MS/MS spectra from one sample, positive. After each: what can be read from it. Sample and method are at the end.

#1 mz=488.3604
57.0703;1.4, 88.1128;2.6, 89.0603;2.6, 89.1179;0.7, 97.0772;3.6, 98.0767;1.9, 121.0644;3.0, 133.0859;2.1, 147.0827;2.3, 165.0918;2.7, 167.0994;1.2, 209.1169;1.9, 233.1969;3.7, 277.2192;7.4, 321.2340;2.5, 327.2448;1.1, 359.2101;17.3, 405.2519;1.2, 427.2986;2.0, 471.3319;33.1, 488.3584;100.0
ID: Low-mass fragments fit 165.0918 C10H13O2+, 89.0603 C4H9O2+, 88.1128 C5H14N+. Observed at 7.9 min.

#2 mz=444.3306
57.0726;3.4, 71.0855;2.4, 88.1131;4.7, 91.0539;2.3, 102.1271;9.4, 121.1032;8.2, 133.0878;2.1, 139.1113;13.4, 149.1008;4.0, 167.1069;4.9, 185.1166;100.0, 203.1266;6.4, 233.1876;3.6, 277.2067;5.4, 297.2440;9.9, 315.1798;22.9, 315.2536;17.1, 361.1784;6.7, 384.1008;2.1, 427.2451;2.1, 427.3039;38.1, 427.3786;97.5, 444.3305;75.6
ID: Precursor loses NH3 to 427.3039. Low-mass fragments fit 102.1271 C6H16N+. Observed at 9.1 min.

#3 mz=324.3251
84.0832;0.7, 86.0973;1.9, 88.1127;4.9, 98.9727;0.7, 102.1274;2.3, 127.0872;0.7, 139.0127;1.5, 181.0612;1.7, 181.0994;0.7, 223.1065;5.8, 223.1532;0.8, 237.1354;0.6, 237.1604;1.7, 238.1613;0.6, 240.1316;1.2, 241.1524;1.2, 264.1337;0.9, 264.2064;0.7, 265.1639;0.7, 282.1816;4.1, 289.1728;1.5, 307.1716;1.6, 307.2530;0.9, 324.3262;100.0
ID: Low-mass fragments fit 102.1274 C6H16N+, 88.1127 C5H14N+, 86.0973 C5H12N+. Observed at 9.7 min.

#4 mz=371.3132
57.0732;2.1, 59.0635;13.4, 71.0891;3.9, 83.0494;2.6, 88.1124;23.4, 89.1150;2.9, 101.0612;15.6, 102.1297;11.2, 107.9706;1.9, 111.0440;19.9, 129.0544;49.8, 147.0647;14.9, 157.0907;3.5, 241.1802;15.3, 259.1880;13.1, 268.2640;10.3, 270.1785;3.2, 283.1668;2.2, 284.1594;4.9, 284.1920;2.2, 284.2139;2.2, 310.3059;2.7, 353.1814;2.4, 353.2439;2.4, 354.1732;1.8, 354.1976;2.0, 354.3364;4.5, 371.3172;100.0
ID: Low-mass fragments fit 88.1124 C5H14N+, 83.0494 C5H7O+. Observed at 10.3 min.

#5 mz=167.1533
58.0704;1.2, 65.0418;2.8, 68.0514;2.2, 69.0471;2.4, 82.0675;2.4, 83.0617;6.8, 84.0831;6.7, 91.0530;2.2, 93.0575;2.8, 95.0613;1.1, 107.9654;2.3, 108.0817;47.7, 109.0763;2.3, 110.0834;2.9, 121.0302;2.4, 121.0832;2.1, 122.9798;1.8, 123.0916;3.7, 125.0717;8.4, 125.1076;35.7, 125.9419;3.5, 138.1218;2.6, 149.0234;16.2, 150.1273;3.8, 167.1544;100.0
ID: Precursor loses C3H6 to 125.1076. Low-mass fragments fit 150.1273 C10H16N+, 125.1076 C7H13N2+, 123.0916 C7H11N2+. Observed at 11.9 min.

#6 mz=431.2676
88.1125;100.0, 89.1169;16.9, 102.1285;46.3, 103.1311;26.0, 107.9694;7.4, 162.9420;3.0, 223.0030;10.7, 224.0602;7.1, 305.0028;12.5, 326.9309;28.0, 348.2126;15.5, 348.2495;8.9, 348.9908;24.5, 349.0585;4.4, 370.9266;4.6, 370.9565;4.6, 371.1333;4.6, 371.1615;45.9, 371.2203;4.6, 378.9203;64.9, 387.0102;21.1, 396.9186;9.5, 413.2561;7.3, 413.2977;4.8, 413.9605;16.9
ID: Low-mass fragments fit 102.1285 C6H16N+, 88.1125 C5H14N+. Observed at 13.1 min.

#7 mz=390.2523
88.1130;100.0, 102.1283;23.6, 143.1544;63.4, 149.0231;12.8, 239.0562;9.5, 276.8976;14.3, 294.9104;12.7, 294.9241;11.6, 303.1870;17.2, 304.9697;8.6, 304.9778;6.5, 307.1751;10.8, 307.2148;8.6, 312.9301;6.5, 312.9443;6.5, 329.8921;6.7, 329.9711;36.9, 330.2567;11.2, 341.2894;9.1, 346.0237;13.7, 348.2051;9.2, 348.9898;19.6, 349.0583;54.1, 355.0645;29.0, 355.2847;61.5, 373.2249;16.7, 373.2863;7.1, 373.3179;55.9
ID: Low-mass fragments fit 143.1544 C8H19N2+, 102.1283 C6H16N+, 88.1130 C5H14N+. Observed at 13.3 min.

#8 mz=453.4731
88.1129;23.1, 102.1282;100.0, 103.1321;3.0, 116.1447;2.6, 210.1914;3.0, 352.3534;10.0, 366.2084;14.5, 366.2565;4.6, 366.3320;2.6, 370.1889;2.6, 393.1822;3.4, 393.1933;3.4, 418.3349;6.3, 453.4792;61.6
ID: Low-mass fragments fit 102.1282 C6H16N+, 88.1129 C5H14N+. Observed at 16.5 min.

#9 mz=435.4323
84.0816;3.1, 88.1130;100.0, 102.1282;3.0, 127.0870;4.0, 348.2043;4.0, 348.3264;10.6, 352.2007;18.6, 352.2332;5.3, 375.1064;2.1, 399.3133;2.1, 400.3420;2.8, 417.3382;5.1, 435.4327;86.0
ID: Best ion formula, uncertain: C28H55N2O+. (p = 0.84). Observed at 16.6 min.
Peaks: 88.1130: C5H14N+; 348.3264: C23H42NO+; 435.4327: C28H55N2O+ precursor

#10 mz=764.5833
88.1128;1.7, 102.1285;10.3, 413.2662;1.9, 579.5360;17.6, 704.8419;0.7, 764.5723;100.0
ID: Low-mass fragments fit 102.1285 C6H16N+, 88.1128 C5H14N+. Observed at 17.7 min.

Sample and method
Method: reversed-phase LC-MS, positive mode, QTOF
Run type: standard
Material: lipid standards
Data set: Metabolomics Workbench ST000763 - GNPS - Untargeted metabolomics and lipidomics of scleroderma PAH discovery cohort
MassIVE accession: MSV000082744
